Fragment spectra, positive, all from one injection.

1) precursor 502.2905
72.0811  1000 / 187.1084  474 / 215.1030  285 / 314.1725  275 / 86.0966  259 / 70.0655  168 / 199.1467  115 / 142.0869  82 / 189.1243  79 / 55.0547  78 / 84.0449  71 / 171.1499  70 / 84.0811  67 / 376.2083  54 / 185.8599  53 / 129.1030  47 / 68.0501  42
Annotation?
Best ion formula, uncertain: C22H40N5O8+. This ion alone may not settle the call. (p = 0.80). RT 3.7 min.
Annotated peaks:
55.0547 C4H7+
68.0501 C4H6N+
70.0655 C4H8N+
72.0811 C4H10N+
84.0449 C4H6NO+
84.0811 C5H10N+
86.0966 C5H12N+
129.1030 C6H13N2O+
142.0869 C7H12NO2+
171.1499 C9H19N2O+
187.1084 C8H15N2O3+
189.1243 C8H17N2O3+
215.1030 C9H15N2O4+
314.1725 C14H24N3O5+
376.2083 C16H30N3O7+

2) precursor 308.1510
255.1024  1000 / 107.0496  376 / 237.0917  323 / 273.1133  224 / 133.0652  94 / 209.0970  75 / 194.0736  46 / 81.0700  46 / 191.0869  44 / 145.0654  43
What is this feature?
Ion C16H22NO5+, likely [M+NH4]+ of C16H18O5; structure open. (p = 0.88). RT 4.1 min.
Annotated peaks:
81.0700 C6H9+
107.0496 C7H7O+
133.0652 C9H9O+
145.0654 C10H9O+
191.0869 C15H11+
209.0970 C15H13O+ (loss of CH9NO4)
237.0917 C16H13O2+ (loss of H9NO3)
255.1024 C16H15O3+ (loss of 2 H2O + NH3)
273.1133 C16H17O4+ (loss of H2O + NH3)

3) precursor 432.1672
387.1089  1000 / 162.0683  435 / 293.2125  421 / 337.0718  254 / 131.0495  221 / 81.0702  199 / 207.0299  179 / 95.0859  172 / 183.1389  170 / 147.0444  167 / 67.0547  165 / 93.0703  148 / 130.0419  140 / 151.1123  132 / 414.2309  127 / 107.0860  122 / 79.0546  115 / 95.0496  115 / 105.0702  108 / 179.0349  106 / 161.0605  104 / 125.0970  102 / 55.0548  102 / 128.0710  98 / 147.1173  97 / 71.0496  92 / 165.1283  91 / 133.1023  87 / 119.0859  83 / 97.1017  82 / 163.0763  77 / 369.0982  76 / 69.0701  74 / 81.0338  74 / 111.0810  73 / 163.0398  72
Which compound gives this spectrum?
Best ion formula, uncertain: C22H26NO8+. (p = 0.52). RT 5.1 min.
Annotated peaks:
55.0548 C4H7+
67.0547 C5H7+
69.0701 C5H9+
71.0496 C4H7O+
79.0546 C6H7+
81.0338 C5H5O+
81.0702 C6H9+
93.0703 C7H9+
95.0496 C6H7O+
95.0859 C7H11+
97.1017 C7H13+
105.0702 C8H9+
107.0860 C8H11+
111.0810 C7H11O+
119.0859 C9H11+
125.0970 C8H13O+
128.0710 C6H10NO2+
130.0419 C9H6O+•
131.0495 C9H7O+
133.1023 C10H13+
147.0444 C9H7O2+
147.1173 C11H15+
151.1123 C10H15O+
161.0605 C10H9O2+
162.0683 C10H10O2+•
163.0398 C9H7O3+
163.0763 C10H11O2+
165.1283 C11H17O+
179.0349 C9H7O4+
183.1389 C11H19O2+
207.0299 C10H7O5+
337.0718 C19H13O6+ (loss of C3H13NO2)
369.0982 C20H17O7+ (loss of C2H9NO)
387.1089 C20H19O8+ (loss of C2H7N)

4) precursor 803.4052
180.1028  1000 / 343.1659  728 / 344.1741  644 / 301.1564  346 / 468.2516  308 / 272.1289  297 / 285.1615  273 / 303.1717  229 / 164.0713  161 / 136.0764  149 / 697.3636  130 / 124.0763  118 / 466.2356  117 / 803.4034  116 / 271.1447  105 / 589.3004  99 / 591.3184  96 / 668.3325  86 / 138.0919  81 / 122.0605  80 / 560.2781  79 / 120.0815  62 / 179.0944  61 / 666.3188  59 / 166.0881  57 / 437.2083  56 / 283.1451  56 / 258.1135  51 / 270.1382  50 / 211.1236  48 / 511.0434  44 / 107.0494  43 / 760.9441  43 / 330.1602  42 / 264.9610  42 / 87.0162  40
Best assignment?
Small ions: 138.0919 C8H12NO+, 136.0764 C8H10NO+, 124.0763 C7H10NO+, 122.0605 C7H8NO+, 120.0815 C8H10N+. RT 6.0 min.

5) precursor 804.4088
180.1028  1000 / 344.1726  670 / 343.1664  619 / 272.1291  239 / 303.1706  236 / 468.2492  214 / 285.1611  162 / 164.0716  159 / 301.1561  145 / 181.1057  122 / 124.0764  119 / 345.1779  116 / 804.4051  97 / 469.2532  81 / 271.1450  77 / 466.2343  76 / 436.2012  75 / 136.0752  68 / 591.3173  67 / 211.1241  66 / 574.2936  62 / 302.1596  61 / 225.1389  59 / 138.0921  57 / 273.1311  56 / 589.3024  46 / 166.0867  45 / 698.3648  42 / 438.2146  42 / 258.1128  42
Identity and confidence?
Small ions: 138.0921 C8H12NO+, 124.0764 C7H10NO+. RT 6.0 min.

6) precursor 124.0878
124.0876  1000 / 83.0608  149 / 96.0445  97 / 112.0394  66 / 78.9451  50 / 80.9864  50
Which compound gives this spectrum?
Best ion formula, uncertain: C6H10N3+. RT 6.7 min.

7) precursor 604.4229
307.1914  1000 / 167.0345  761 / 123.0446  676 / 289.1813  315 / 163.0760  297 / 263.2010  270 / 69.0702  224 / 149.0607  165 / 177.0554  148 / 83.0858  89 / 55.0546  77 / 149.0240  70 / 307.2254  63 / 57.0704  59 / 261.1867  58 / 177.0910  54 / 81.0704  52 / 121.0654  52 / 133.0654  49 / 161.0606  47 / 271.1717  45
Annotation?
Tentatively Integracin B, CCCC(O)CCCCCCCc1cc(O)cc(O)c1C(=O)OC(CCC)CCCCCCCc1cc(O)cc(O)c1 or a related isomer (C35H54O7, [M+NH4]+). Likely class: Benzene and substituted derivatives. (p = 0.65). RT 8.1 min.
Annotated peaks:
55.0546 C4H7+
57.0704 C4H9+
69.0702 C5H9+
81.0704 C6H9+
83.0858 C6H11+
121.0654 C8H9O+
123.0446 C7H7O2+
133.0654 C9H9O+
149.0240 C8H5O3+
149.0607 C9H9O2+
161.0606 C10H9O2+
163.0760 C10H11O2+
167.0345 C8H7O4+
177.0554 C10H9O3+
177.0910 C11H13O2+
261.1867 C17H25O2+
263.2010 C17H27O2+
271.1717 C18H23O2+
289.1813 C18H25O3+
307.1914 C18H27O4+
Possible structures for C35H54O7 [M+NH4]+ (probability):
0.65 Integracin B, CCCC(O)CCCCCCCc1cc(O)cc(O)c1C(=O)OC(CCC)CCCCCCCc1cc(O)cc(O)c1
0.35 something else

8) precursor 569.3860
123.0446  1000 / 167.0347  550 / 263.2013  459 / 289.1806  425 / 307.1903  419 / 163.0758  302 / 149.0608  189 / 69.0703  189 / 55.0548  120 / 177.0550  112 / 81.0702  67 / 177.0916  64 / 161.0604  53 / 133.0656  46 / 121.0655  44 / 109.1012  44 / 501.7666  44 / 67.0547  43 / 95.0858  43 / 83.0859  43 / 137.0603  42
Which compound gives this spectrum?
Tentatively integracin C, CCCC=CCCCCCCc1cc(O)cc(O)c1C(=O)OC(CCC)CCCCCCCc1cc(O)cc(O)c1 or a related isomer (C35H52O6, [M+H]+). Likely class: Benzene and substituted derivatives. (p = 0.58). RT 8.2 min.
Annotated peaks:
55.0548 C4H7+
67.0547 C5H7+
69.0703 C5H9+
81.0702 C6H9+
83.0859 C6H11+
95.0858 C7H11+
109.1012 C8H13+
121.0655 C8H9O+
123.0446 C7H7O2+
133.0656 C9H9O+
137.0603 C8H9O2+
149.0608 C9H9O2+
161.0604 C10H9O2+
163.0758 C10H11O2+
167.0347 C8H7O4+
177.0550 C10H9O3+
177.0916 C11H13O2+
263.2013 C17H27O2+
289.1806 C18H25O3+
307.1903 C18H27O4+
Possible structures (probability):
0.58 integracin C, CCCC=CCCCCCCc1cc(O)cc(O)c1C(=O)OC(CCC)CCCCCCCc1cc(O)cc(O)c1 as [M+H]+
0.21 Integracin B, CCCC(O)CCCCCCCc1cc(O)cc(O)c1C(=O)OC(CCC)CCCCCCCc1cc(O)cc(O)c1 as [M+H-H2O]+
0.21 something else

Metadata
Organism: Mus musculus
Instrument: Q Exactive
Project: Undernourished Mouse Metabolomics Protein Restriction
